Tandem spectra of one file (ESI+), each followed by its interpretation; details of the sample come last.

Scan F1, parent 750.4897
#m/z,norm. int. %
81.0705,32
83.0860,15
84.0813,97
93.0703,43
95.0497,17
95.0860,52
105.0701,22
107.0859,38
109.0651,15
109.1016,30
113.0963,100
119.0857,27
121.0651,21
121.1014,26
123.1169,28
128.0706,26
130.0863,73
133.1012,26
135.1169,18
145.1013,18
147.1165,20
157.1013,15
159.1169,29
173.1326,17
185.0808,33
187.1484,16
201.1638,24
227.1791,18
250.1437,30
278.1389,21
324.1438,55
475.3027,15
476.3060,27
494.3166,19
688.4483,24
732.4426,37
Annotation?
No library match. Formula: undetermined. Small ions: 173.1326 C13H17+, 159.1169 C12H15+, 157.1013 C12H13+, 147.1165 C11H15+, 145.1013 C11H13+, 135.1169 C10H15+, 133.1012 C10H13+, 130.0863 C6H12NO2+, 128.0706 C6H10NO2+, 123.1169 C9H15+, 121.1014 C9H13+, 121.0651 C8H9O+, 119.0857 C9H11+, 113.0963 C7H13O+, 109.1016 C8H13+, 109.0651 C7H9O+, 107.0859 C8H11+, 105.0701 C8H9+, 95.0860 C7H11+, 95.0497 C6H7O+, 93.0703 C7H9+, 84.0813 C5H10N+, 83.0860 C6H11+, 81.0705 C6H9+. Often a marker: 84.0813 (lysine or pipecolate immonium); isomers are possible. It comes off at 12.4 min.

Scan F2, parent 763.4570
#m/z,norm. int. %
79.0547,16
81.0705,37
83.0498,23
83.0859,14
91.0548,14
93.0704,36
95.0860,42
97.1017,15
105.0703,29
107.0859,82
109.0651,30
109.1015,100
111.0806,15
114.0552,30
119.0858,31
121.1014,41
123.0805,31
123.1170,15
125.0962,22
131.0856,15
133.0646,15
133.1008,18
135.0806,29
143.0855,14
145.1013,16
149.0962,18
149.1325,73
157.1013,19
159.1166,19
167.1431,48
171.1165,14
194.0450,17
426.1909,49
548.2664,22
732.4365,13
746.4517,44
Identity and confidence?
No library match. Formula: undetermined. Small ions: 171.1165 C13H15+, 167.1431 C11H19O+, 159.1166 C12H15+, 157.1013 C12H13+, 149.1325 C11H17+, 149.0962 C10H13O+, 145.1013 C11H13+, 143.0855 C11H11+, 135.0806 C9H11O+, 133.1008 C10H13+, 131.0856 C10H11+, 125.0962 C8H13O+, 123.1170 C9H15+, 123.0805 C8H11O+, 121.1014 C9H13+, 119.0858 C9H11+, 114.0552 C5H8NO2+, 111.0806 C7H11O+, 109.1015 C8H13+, 109.0651 C7H9O+, 107.0859 C8H11+, 105.0703 C8H9+, 97.1017 C7H13+, 95.0860 C7H11+, 93.0704 C7H9+, 91.0548 C7H7+, 83.0859 C6H11+, 83.0498 C5H7O+, 81.0705 C6H9+, 79.0547 C6H7+. It comes off at 12.4 min.

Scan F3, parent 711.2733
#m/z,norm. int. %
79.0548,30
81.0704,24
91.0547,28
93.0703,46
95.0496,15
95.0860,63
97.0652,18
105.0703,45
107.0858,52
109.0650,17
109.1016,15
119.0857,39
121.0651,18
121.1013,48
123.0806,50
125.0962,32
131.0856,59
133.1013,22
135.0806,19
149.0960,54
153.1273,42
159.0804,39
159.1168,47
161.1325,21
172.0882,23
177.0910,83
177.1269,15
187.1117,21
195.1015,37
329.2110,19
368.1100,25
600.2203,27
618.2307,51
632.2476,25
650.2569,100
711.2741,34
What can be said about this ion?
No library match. Formula: undetermined. Small ions: 161.1325 C12H17+, 159.1168 C12H15+, 153.1273 C10H17O+, 149.0960 C10H13O+, 135.0806 C9H11O+, 133.1013 C10H13+, 131.0856 C10H11+, 125.0962 C8H13O+, 123.0806 C8H11O+, 121.1013 C9H13+, 121.0651 C8H9O+, 119.0857 C9H11+, 109.1016 C8H13+, 109.0650 C7H9O+, 107.0858 C8H11+, 105.0703 C8H9+, 97.0652 C6H9O+, 95.0860 C7H11+, 95.0496 C6H7O+, 93.0703 C7H9+, 91.0547 C7H7+, 81.0704 C6H9+, 79.0548 C6H7+. Often a marker: 91.0547 (benzyl or tropylium); isomers are possible. It comes off at 12.5 min.

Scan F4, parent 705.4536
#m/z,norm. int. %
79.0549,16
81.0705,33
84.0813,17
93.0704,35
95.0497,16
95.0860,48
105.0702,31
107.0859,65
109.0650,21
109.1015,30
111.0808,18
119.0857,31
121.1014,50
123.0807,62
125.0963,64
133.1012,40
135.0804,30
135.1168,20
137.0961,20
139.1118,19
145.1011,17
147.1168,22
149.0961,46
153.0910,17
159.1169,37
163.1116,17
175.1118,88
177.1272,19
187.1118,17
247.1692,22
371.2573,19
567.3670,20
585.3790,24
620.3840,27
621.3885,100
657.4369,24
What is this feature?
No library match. Formula: undetermined. Small ions: 163.1116 C11H15O+, 159.1169 C12H15+, 149.0961 C10H13O+, 147.1168 C11H15+, 145.1011 C11H13+, 139.1118 C9H15O+, 137.0961 C9H13O+, 135.1168 C10H15+, 135.0804 C9H11O+, 133.1012 C10H13+, 125.0963 C8H13O+, 123.0807 C8H11O+, 121.1014 C9H13+, 119.0857 C9H11+, 111.0808 C7H11O+, 109.1015 C8H13+, 109.0650 C7H9O+, 107.0859 C8H11+, 105.0702 C8H9+, 95.0860 C7H11+, 95.0497 C6H7O+, 93.0704 C7H9+, 84.0813 C5H10N+, 81.0705 C6H9+. Often a marker: 84.0813 (lysine or pipecolate immonium); isomers are possible. It comes off at 12.5 min.

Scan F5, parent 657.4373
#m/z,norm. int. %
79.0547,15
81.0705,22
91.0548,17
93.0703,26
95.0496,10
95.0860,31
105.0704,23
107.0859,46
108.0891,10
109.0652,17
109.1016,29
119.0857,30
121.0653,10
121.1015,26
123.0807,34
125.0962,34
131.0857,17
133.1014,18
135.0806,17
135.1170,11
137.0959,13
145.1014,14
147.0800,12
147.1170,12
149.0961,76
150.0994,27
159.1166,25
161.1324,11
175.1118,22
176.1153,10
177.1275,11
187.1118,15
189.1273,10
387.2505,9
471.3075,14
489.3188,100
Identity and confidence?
Likely formula C39H60O8 ([M+H]+, ion C39H61O8+). Confidence 0.73. It comes off at 12.5 min.
Peaks:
- 79.0547 = C6H7+
- 81.0705 = C6H9+
- 91.0548 = C7H7+
- 93.0703 = C7H9+
- 95.0496 = C6H7O+
- 95.0860 = C7H11+
- 105.0704 = C8H9+
- 107.0859 = C8H11+
- 109.0652 = C7H9O+
- 109.1016 = C8H13+
- 119.0857 = C9H11+
- 121.0653 = C8H9O+
- 121.1015 = C9H13+
- 123.0807 = C8H11O+
- 125.0962 = C8H13O+
- 131.0857 = C10H11+
- 133.1014 = C10H13+
- 135.0806 = C9H11O+
- 135.1170 = C10H15+
- 137.0959 = C9H13O+
- 145.1014 = C11H13+
- 147.0800 = C10H11O+
- 147.1170 = C11H15+
- 149.0961 = C10H13O+
- 159.1166 = C12H15+
- 161.1324 = C12H17+
- 175.1118 = C12H15O+
- 177.1275 = C12H17O+
- 187.1118 = C13H15O+
- 189.1273 = C13H17O+
Possible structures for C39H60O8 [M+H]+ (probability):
- C=CC=CCCC1OC2CCC3(C)OC4C(O)CC5(C)OC(CCC=C(C)C(C)=CC=O)C(C)CC5OC4CC3OC2CCC1(C)O (15%)
- C=CC=CCCC1CC(C)(O)CC2OC3CC4OC5CC(C)C(CCC=C(C)C(C)=CC=O)OC5(C)CC(O)C4OC3(C)CCC2O1 (10%)
- none of these (75%)

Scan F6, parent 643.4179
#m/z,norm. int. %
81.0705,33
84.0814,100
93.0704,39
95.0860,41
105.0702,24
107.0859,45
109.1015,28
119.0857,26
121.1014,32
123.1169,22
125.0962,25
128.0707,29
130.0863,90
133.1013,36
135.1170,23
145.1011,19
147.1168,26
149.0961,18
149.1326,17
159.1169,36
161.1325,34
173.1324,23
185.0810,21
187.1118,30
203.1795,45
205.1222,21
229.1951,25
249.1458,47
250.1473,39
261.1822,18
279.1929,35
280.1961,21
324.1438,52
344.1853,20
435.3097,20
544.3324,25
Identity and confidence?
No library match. Formula: undetermined. Small ions: 173.1324 C13H17+, 161.1325 C12H17+, 159.1169 C12H15+, 149.1326 C11H17+, 149.0961 C10H13O+, 147.1168 C11H15+, 145.1011 C11H13+, 135.1170 C10H15+, 133.1013 C10H13+, 130.0863 C6H12NO2+, 128.0707 C6H10NO2+, 125.0962 C8H13O+, 123.1169 C9H15+, 121.1014 C9H13+, 119.0857 C9H11+, 109.1015 C8H13+, 107.0859 C8H11+, 105.0702 C8H9+, 95.0860 C7H11+, 93.0704 C7H9+, 84.0814 C5H10N+, 81.0705 C6H9+. Often a marker: 84.0814 (lysine or pipecolate immonium); isomers are possible. It comes off at 12.5 min.

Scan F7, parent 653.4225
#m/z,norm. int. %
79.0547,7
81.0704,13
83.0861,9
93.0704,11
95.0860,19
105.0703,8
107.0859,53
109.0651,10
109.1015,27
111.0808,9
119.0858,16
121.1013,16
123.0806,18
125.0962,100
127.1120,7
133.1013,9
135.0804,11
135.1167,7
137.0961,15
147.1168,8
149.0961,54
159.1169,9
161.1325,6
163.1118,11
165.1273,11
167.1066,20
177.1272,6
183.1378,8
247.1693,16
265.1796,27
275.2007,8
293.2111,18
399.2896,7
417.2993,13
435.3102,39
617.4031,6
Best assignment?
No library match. Formula: undetermined. Small ions: 165.1273 C11H17O+, 163.1118 C11H15O+, 161.1325 C12H17+, 159.1169 C12H15+, 149.0961 C10H13O+, 147.1168 C11H15+, 137.0961 C9H13O+, 135.1167 C10H15+, 135.0804 C9H11O+, 133.1013 C10H13+, 127.1120 C8H15O+, 125.0962 C8H13O+, 123.0806 C8H11O+, 121.1013 C9H13+, 119.0858 C9H11+, 111.0808 C7H11O+, 109.1015 C8H13+, 109.0651 C7H9O+, 107.0859 C8H11+, 105.0703 C8H9+, 95.0860 C7H11+, 93.0704 C7H9+, 83.0861 C6H11+, 81.0704 C6H9+, 79.0547 C6H7+. It comes off at 12.6 min.

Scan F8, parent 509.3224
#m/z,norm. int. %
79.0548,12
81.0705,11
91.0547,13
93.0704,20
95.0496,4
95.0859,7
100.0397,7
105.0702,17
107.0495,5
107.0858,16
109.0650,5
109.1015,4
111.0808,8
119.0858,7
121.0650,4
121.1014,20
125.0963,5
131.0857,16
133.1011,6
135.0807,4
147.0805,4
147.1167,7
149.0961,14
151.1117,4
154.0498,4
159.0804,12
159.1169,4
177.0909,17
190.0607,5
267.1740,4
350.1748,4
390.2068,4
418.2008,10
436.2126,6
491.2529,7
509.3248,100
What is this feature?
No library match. Formula candidates: C27H45N2O7+, score 0.21. Small ions: 159.1169 C12H15+, 154.0498 C7H8NO3+, 151.1117 C10H15O+, 149.0961 C10H13O+, 147.1167 C11H15+, 135.0807 C9H11O+, 133.1011 C10H13+, 131.0857 C10H11+, 125.0963 C8H13O+, 121.1014 C9H13+, 121.0650 C8H9O+, 119.0858 C9H11+, 111.0808 C7H11O+, 109.1015 C8H13+, 109.0650 C7H9O+, 107.0858 C8H11+, 107.0495 C7H7O+, 105.0702 C8H9+, 100.0397 C4H6NO2+, 95.0859 C7H11+, 95.0496 C6H7O+, 93.0704 C7H9+, 91.0547 C7H7+, 81.0705 C6H9+, 79.0548 C6H7+. Often a marker: 91.0547 (benzyl or tropylium); isomers are possible. It comes off at 12.6 min.

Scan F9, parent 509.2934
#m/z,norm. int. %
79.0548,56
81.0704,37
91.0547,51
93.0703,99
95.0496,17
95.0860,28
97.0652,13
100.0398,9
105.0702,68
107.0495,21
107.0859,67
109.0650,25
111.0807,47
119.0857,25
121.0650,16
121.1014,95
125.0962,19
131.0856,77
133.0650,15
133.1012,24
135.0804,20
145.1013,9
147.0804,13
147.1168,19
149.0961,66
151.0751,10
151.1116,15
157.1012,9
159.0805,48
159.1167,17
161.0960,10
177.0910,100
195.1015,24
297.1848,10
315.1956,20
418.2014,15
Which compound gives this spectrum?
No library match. Formula candidates: C28H45O6S+, score 0.72. Under C28H45O6S+: assigned ions: 315.1956 C20H27O3+, 297.1848 C20H25O2+, 195.1015 C11H15O3+, 177.0910 C11H13O2+, 161.0960 C11H13O+, 159.1167 C12H15+, 159.0805 C11H11O+, 157.1012 C12H13+, 151.1116 C10H15O+, 151.0751 C9H11O2+, 149.0961 C10H13O+, 147.1168 C11H15+, 147.0804 C10H11O+, 145.1013 C11H13+, 135.0804 C9H11O+, 133.1012 C10H13+, 133.0650 C9H9O+, 131.0856 C10H11+, 125.0962 C8H13O+, 121.1014 C9H13+, 121.0650 C8H9O+, 119.0857 C9H11+, 111.0807 C7H11O+, 109.0650 C7H9O+, 107.0859 C8H11+, 107.0495 C7H7O+, 105.0702 C8H9+, 97.0652 C6H9O+, 95.0860 C7H11+, 95.0496 C6H7O+, 93.0703 C7H9+, 91.0547 C7H7+, 81.0704 C6H9+, 79.0548 C6H7+. It comes off at 12.6 min.

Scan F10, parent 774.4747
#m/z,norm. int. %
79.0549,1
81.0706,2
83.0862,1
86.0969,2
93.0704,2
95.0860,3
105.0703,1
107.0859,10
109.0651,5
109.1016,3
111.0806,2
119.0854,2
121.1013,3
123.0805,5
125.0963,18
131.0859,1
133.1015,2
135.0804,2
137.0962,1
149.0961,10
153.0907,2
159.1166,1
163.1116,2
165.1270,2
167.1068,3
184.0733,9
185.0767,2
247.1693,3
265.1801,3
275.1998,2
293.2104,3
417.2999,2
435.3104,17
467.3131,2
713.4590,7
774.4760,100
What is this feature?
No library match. Formula: undetermined. Small ions: 163.1116 C11H15O+, 159.1166 C12H15+, 149.0961 C10H13O+, 137.0962 C9H13O+, 135.0804 C9H11O+, 133.1015 C10H13+, 131.0859 C10H11+, 125.0963 C8H13O+, 123.0805 C8H11O+, 121.1013 C9H13+, 119.0854 C9H11+, 111.0806 C7H11O+, 109.1016 C8H13+, 109.0651 C7H9O+, 107.0859 C8H11+, 105.0703 C8H9+, 95.0860 C7H11+, 93.0704 C7H9+, 86.0969 C5H12N+, 83.0862 C6H11+. It comes off at 12.6 min.

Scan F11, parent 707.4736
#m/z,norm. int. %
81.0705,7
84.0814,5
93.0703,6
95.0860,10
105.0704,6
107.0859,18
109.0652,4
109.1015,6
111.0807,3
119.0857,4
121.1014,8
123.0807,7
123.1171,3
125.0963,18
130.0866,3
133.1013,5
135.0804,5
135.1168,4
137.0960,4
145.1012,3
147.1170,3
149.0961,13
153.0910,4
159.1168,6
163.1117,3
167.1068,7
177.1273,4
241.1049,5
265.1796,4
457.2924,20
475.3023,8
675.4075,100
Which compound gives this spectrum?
Tentative composition C40H67O10+. A better scan would help confirm this. It comes off at 12.7 min.

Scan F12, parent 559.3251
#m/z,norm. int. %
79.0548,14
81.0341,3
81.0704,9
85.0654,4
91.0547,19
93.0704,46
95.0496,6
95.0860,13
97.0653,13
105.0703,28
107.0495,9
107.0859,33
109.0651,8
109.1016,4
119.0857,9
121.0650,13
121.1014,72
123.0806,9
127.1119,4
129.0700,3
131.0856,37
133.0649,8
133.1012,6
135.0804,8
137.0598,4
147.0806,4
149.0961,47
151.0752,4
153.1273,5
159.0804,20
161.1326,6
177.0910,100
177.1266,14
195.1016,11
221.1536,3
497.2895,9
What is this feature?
Tentative composition C32H47O8+. This ion alone may not settle the call. Confidence 0.56. It comes off at 12.8 min.
Peaks:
- 79.0548 = C6H7+
- 81.0704 = C6H9+
- 91.0547 = C7H7+
- 93.0704 = C7H9+
- 95.0496 = C6H7O+
- 95.0860 = C7H11+
- 97.0653 = C6H9O+
- 105.0703 = C8H9+
- 107.0495 = C7H7O+
- 107.0859 = C8H11+
- 109.0651 = C7H9O+
- 109.1016 = C8H13+
- 119.0857 = C9H11+
- 121.0650 = C8H9O+
- 121.1014 = C9H13+
- 123.0806 = C8H11O+
- 131.0856 = C10H11+
- 133.0649 = C9H9O+
- 133.1012 = C10H13+
- 135.0804 = C9H11O+
- 137.0598 = C8H9O2+
- 149.0961 = C10H13O+
- 151.0752 = C9H11O2+
- 153.1273 = C10H17O+
- 159.0804 = C11H11O+
- 161.1326 = C12H17+
- 177.0910 = C11H13O2+
- 177.1266 = C12H17O+
- 195.1016 = C11H15O3+
- 497.2895 = C30H41O6+ loss of C2H6O2

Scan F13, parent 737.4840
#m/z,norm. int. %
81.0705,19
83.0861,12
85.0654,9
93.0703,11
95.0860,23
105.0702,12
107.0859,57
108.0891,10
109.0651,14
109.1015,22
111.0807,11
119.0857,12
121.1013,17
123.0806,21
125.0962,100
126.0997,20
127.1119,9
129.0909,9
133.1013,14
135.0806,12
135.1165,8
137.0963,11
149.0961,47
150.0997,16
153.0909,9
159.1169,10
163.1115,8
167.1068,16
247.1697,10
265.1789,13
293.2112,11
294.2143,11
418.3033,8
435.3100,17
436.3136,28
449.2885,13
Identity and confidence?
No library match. Formula: undetermined. Small ions: 163.1115 C11H15O+, 159.1169 C12H15+, 149.0961 C10H13O+, 137.0963 C9H13O+, 135.1165 C10H15+, 135.0806 C9H11O+, 133.1013 C10H13+, 129.0909 C7H13O2+, 127.1119 C8H15O+, 125.0962 C8H13O+, 123.0806 C8H11O+, 121.1013 C9H13+, 119.0857 C9H11+, 111.0807 C7H11O+, 109.1015 C8H13+, 109.0651 C7H9O+, 107.0859 C8H11+, 105.0702 C8H9+, 95.0860 C7H11+, 93.0703 C7H9+, 85.0654 C5H9O+, 83.0861 C6H11+, 81.0705 C6H9+. It comes off at 12.8 min.

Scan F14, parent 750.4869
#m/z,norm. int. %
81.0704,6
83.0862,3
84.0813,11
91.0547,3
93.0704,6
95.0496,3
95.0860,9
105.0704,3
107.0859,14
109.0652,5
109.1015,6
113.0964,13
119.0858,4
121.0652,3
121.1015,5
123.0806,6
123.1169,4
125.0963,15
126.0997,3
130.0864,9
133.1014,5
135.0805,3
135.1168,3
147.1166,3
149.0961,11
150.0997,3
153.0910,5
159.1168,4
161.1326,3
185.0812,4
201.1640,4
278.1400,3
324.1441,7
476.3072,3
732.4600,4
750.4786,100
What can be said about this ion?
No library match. Formula: undetermined. Small ions: 161.1326 C12H17+, 159.1168 C12H15+, 149.0961 C10H13O+, 147.1166 C11H15+, 135.1168 C10H15+, 135.0805 C9H11O+, 133.1014 C10H13+, 130.0864 C6H12NO2+, 125.0963 C8H13O+, 123.1169 C9H15+, 123.0806 C8H11O+, 121.1015 C9H13+, 121.0652 C8H9O+, 119.0858 C9H11+, 113.0964 C7H13O+, 109.1015 C8H13+, 109.0652 C7H9O+, 107.0859 C8H11+, 105.0704 C8H9+, 95.0860 C7H11+, 95.0496 C6H7O+, 93.0704 C7H9+, 91.0547 C7H7+, 84.0813 C5H10N+, 83.0862 C6H11+, 81.0704 C6H9+. Often a marker: 91.0547 (benzyl or tropylium), 84.0813 (lysine or pipecolate immonium); isomers are possible. It comes off at 12.9 min.

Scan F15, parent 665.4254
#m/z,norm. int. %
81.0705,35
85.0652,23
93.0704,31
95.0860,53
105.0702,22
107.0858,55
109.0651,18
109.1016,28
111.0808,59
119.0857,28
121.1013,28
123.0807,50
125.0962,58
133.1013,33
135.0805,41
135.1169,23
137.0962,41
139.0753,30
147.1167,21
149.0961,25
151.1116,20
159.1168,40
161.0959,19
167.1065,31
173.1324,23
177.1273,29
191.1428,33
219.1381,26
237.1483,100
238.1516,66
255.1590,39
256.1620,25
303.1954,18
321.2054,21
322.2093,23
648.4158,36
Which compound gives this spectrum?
Tentative composition C37H61O10+. Confidence 0.79. It comes off at 12.9 min.
Peaks:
- 81.0705 = C6H9+
- 85.0652 = C5H9O+
- 93.0704 = C7H9+
- 95.0860 = C7H11+
- 105.0702 = C8H9+
- 107.0858 = C8H11+
- 109.0651 = C7H9O+
- 109.1016 = C8H13+
- 111.0808 = C7H11O+
- 119.0857 = C9H11+
- 121.1013 = C9H13+
- 123.0807 = C8H11O+
- 125.0962 = C8H13O+
- 133.1013 = C10H13+
- 135.0805 = C9H11O+
- 135.1169 = C10H15+
- 137.0962 = C9H13O+
- 139.0753 = C8H11O2+
- 147.1167 = C11H15+
- 149.0961 = C10H13O+
- 151.1116 = C10H15O+
- 159.1168 = C12H15+
- 161.0959 = C11H13O+
- 167.1065 = C10H15O2+
- 173.1324 = C13H17+
- 177.1273 = C12H17O+
- 191.1428 = C13H19O+
- 219.1381 = C14H19O2+
- 237.1483 = C14H21O3+
- 255.1590 = C14H23O4+
- 303.1954 = C19H27O3+
- 321.2054 = C19H29O4+

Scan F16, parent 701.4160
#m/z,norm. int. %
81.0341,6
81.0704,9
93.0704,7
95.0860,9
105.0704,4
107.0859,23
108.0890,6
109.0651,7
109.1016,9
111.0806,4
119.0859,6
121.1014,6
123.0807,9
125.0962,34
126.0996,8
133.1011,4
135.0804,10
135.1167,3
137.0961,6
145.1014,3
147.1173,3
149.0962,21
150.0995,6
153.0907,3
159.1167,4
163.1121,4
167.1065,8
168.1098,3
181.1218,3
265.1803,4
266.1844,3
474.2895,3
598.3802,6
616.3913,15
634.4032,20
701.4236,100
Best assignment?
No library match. Formula: undetermined. Small ions: 163.1121 C11H15O+, 159.1167 C12H15+, 149.0962 C10H13O+, 147.1173 C11H15+, 145.1014 C11H13+, 137.0961 C9H13O+, 135.1167 C10H15+, 135.0804 C9H11O+, 133.1011 C10H13+, 125.0962 C8H13O+, 123.0807 C8H11O+, 121.1014 C9H13+, 119.0859 C9H11+, 111.0806 C7H11O+, 109.1016 C8H13+, 109.0651 C7H9O+, 107.0859 C8H11+, 105.0704 C8H9+, 95.0860 C7H11+, 93.0704 C7H9+, 81.0704 C6H9+, 81.0341 C5H5O+. It comes off at 13.0 min.

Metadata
Species named by the depositors: Streptomyces
Mass spectrometer: Q Exactive
Run details: extract: methanol; medium: MYM; genotype: wild type
Data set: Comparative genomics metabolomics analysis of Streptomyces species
Tags: Clavulanic acid, Streptomyces, Microbial metabolomics
Accession: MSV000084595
